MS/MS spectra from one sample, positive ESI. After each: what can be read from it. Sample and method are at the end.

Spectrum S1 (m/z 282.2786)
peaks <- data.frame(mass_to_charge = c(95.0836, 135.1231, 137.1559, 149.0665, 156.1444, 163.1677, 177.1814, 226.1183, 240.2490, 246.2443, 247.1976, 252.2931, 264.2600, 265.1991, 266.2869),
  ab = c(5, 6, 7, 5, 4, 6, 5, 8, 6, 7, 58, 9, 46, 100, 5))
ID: Ion formula probably C18H36NO+. Some main peaks are unassigned, so the spectrum may be mixed. It comes off at 18.7 min.

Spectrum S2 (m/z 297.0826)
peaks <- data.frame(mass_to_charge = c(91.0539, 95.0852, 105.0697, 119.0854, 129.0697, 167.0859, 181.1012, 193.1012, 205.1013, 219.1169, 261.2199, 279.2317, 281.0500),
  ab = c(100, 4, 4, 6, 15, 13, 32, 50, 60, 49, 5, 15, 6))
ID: Low-mass fragments fit 129.0697 C10H9+, 119.0854 C9H11+, 91.0539 C7H7+. It comes off at 15.8 min.

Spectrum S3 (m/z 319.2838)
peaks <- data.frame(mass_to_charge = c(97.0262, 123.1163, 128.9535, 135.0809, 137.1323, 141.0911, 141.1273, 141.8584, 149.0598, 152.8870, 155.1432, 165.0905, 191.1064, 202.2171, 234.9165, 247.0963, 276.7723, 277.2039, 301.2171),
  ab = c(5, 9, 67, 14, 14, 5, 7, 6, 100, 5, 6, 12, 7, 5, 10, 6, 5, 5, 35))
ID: Not annotated. It comes off at 17.5 min.

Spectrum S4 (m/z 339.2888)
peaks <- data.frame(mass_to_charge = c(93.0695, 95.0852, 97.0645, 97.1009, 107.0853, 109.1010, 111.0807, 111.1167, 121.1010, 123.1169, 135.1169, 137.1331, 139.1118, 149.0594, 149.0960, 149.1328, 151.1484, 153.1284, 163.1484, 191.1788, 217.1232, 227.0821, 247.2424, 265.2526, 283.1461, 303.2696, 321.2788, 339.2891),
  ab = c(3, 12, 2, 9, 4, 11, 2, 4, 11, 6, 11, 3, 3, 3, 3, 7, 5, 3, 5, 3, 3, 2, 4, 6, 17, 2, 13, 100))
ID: Peaks explained: 321.2788 C21H37O2+, 135.1169 C10H15+, 121.1010 C9H13+, 109.1010 C8H13+, 97.1009 C7H13+, 95.0852 C7H11+. Ion formula C21H39O3+; adduct and structure open. Confidence 1.00. It comes off at 16.2 min.

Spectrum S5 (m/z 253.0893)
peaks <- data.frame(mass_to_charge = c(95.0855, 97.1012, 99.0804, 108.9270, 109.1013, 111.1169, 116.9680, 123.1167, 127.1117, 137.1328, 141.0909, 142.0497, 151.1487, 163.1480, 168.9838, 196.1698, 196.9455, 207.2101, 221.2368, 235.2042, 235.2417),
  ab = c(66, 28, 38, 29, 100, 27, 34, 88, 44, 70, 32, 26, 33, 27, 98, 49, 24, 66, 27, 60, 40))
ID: Low-mass fragments fit 127.1117 C8H15O+, 123.1167 C9H15+, 109.1013 C8H13+, 99.0804 C6H11O+, 95.0855 C7H11+. It comes off at 17.9 min.

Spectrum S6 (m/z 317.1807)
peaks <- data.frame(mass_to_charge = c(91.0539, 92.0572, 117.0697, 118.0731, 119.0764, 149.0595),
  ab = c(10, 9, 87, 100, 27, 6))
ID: Low-mass fragments fit 117.0697 C9H9+, 91.0539 C7H7+. It comes off at 17.4 min.

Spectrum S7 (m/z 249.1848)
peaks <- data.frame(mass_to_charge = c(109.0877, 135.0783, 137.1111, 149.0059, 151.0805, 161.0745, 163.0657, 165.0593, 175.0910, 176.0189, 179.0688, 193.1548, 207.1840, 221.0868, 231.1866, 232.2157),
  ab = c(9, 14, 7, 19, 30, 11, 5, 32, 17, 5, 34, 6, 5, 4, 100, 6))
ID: Ion formula C16H25O2+; adduct and structure open. A better scan would help confirm this. Some main peaks are unassigned, so the spectrum may be mixed. It comes off at 17.1 min.

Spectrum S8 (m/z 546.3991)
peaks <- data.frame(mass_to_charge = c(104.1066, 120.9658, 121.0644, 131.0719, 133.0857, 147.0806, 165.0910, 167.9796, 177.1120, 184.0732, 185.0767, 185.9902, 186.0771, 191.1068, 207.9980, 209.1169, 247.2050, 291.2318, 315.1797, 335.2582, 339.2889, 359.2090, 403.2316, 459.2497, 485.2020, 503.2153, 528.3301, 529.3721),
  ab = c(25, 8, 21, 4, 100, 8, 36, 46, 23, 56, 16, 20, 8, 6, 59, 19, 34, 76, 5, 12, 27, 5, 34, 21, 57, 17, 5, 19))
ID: Mass differences fit NH3 to 529.3721. Low-mass fragments fit 133.0857 C6H13O3+, 104.1066 C5H14NO+. It comes off at 16.0 min.

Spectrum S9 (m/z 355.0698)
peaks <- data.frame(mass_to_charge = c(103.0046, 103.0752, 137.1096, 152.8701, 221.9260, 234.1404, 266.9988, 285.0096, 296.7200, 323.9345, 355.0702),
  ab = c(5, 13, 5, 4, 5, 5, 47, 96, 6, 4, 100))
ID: Reads as siloxane background ion. Confidence 0.95. It comes off at 16.7 min.

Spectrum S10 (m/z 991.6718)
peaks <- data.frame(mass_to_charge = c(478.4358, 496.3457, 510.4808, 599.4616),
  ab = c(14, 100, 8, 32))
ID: Ion formula C48H101N2O14P2+; adduct and structure open. A better scan would help confirm this. Confidence 0.97. It comes off at 19.1 min.

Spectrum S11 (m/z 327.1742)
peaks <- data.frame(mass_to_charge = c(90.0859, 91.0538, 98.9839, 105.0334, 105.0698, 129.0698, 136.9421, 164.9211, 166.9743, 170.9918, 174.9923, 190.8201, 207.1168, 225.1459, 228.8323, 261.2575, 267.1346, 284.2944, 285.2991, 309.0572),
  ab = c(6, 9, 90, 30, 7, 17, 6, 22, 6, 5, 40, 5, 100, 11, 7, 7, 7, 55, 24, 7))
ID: Ion formula probably C24H23O+. It comes off at 17.2 min.

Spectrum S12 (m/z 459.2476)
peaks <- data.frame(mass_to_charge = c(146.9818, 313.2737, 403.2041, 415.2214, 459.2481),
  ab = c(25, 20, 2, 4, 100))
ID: Main product ions: 415.2214 C19H37NaO6P+, 313.2737 C19H37O3+, 146.9818 C2H5NaO4P+. [M+Na]+ of C21H41O7P; a weak lead is C=COP(=O)(O)OCC(O)COC(=O)CCCCCCCCCCCCCCC or something close to it. Likely class: Glycerophospholipids. Confidence 0.51. It comes off at 18.7 min.
Ranked candidates for C21H41O7P [M+Na]+: C=COP(=O)(O)OCC(O)COC(=O)CCCCCCCCCCCCCCC, p=25%; CCCCCCCCCCCCCCCC(=O)OCC(O)COP1(=O)OCCO1 (in silico), p=10%; none of these, p=65%

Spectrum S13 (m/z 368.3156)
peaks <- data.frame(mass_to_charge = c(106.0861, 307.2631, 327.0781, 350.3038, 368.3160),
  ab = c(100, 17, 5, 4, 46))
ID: Fragment formulas: 350.3038 C22H40NO2+, 307.2631 C20H35O2+, 106.0861 C4H12NO2+. Likely the lipid FA 18:2 amide of diethanolamine (C22H41NO3, [M+H]+). Confidence 0.75. It comes off at 18.5 min.

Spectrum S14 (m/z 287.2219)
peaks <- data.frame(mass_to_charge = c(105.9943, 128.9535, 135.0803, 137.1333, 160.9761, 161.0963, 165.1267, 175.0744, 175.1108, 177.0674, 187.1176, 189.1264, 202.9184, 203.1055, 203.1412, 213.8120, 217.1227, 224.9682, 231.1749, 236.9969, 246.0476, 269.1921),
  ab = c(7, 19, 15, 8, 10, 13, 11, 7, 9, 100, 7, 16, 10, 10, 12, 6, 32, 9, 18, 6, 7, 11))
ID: Ion formula C16H31O4+; adduct and structure open. A better scan would help confirm this. It comes off at 17.8 min.

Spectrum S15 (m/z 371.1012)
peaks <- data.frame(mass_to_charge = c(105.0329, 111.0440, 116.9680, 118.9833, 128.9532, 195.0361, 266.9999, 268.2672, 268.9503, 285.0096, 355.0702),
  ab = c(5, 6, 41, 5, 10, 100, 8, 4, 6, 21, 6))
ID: Reads as siloxane background ion. A better scan would help confirm this. Confidence 0.93. It comes off at 16.7 min.

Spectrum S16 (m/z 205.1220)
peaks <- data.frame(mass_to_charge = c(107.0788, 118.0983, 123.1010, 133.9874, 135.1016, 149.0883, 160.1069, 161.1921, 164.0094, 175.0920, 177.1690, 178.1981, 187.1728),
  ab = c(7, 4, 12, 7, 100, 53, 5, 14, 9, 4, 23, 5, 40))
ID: Ion formula C13H17O2+; adduct and structure open. A better scan would help confirm this. Some main peaks are unassigned, so the spectrum may be mixed. It comes off at 16.2 min.

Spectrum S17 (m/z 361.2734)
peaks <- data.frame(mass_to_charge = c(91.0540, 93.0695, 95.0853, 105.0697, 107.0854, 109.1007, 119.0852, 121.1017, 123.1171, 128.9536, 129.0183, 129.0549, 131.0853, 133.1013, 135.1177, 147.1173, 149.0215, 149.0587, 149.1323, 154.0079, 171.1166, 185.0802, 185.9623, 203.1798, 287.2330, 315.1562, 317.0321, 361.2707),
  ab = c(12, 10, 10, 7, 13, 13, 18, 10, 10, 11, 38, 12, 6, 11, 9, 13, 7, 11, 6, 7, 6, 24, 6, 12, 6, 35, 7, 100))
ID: Low-mass fragments fit 147.1173 C11H15+, 129.0183 C5H5O4+, 119.0852 C9H11+, 109.1007 C8H13+, 107.0854 C8H11+. It comes off at 16.4 min.

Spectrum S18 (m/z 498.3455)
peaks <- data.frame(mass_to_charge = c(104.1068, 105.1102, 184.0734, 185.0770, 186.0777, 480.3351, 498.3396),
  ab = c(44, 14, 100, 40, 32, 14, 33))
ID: Ion formula probably C24H51NO7P+. What was isolated is the M+2 isotope of that ion. Confidence 0.81. It comes off at 19.0 min.

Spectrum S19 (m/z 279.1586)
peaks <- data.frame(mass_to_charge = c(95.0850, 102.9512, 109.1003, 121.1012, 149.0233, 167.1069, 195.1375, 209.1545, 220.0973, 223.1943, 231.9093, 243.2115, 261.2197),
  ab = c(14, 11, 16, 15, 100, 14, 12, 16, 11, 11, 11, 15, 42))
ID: Main product ions: 209.1545 C13H21O2+, 149.0233 C8H5O3+, 109.1003 C8H13+. C16H23O4+; most likely C16H22O4 as [M+H]+. No structure assigned. Confidence 0.82. It comes off at 16.2 min.
Ranked candidates for C16H22O4 [M+H]+: Dibutyl phthalate, CCCCOC(=O)c1ccccc1C(=O)OCCCC, p=11%; Octyl hydrogen phthalate, CCCCCCCCOC(=O)c1ccccc1C(=O)O, p=4%; Diisobutyl phthalate, CC(C)COC(=O)c1ccccc1C(=O)OCC(C)C, p=4%; none of these, p=81%

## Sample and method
Species: Homo sapiens
Acquired on: LTQ Orbitrap Velos
Sample: treatment: MERS-CoV delta4b mutant infection; method: lipidomics, positive mode; material: Calu-3 2B4 cells; time: 0 hours
Dataset: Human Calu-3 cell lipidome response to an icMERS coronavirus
